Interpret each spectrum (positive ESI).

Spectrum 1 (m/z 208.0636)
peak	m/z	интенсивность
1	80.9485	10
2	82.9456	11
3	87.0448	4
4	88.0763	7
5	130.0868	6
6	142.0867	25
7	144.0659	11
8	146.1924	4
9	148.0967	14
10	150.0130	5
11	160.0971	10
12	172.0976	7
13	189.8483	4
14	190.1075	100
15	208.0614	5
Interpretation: Fragments with one fitting formula: 160.0971 C7H14NO3+, 144.0659 C6H10NO3+, 142.0867 C7H12NO2+, 130.0868 C6H12NO2+, 88.0763 C4H10NO+. Retention time: 0.8 min. CE 25.

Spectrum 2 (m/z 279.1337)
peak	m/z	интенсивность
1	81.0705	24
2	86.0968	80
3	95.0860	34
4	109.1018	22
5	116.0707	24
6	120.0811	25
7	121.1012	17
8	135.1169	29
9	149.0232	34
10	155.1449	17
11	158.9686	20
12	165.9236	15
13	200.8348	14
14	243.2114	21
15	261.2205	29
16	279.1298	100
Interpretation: Fragments with one fitting formula: 120.0811 C8H10N+, 116.0707 C5H10NO2+, 109.1018 C8H13+, 95.0860 C7H11+, 86.0968 C5H12N+, 81.0705 C6H9+. Possible markers: 120.0811 (phenylalanine immonium), 86.0968 (leucine or isoleucine immonium). Retention time: 0.8 min. CE 25.

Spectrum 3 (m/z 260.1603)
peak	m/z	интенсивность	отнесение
1	82.9459	6
2	85.0291	14	C4H5O2+
3	86.0971	16	C5H12N+
4	104.1075	100	C5H14NO+
5	105.1108	21
6	106.1122	19
7	124.9999	3
8	130.0504	7	C5H8NO3+
9	134.0191	6
10	147.0766	24	C5H11N2O3+
11	167.9799	29
12	185.9904	4
13	186.0782	7
14	192.0249	5
15	198.9747	56
16	216.9842	4
17	226.1604	3
18	242.1495	7
19	242.2110	10
Interpretation: Tentative composition C11H22N3O4+. Another ion of the same compound would help confirm this. The spectrum may be mixed. Retention time: 0.8 min. CE 25.

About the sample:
Organism: Homo sapiens
Instrument: Thermo Q Exactive Orbitrap
This injection: blank injection
Strain: RCC4
Genotype: control shRNA (shNC)
Medium: DMEM with 10% fetal bovine serum
Method: positive ion mode
Material: renal cancer cells
Extract: methanol-chloroform lipid extraction
Title: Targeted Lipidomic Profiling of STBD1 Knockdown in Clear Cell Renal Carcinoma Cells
